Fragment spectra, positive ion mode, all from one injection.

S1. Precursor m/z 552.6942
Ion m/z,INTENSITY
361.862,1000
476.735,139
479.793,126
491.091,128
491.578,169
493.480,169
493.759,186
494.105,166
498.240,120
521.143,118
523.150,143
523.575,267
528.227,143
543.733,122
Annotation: Reads as inorganic or metal-containing ion. RT = 19.0 min

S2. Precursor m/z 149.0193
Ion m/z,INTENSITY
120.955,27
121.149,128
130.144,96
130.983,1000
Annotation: Reads as inorganic or metal-containing ion. RT = 7.5 min

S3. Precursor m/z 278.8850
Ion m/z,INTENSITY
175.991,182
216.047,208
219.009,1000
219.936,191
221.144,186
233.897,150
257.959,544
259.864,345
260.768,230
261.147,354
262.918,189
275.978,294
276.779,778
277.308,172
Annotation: Reads as inorganic or metal-containing ion. RT = 19.0 min

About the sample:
Organism or sample type: Fungi
MS platform: amaZon X
Preparation in this study: Crude extracts of fungal strains in pure culture analysed by UPLC-ESI-MS/MS on an amaZon X ion trap.
Material: crude extract of pure fungal culture
Method: UPLC-ESI-MS/MS, amaZon X
Setting: root endosphere isolate
Project: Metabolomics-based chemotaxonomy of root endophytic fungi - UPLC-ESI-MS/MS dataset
Tags: Endophytes, Fungi
Accession: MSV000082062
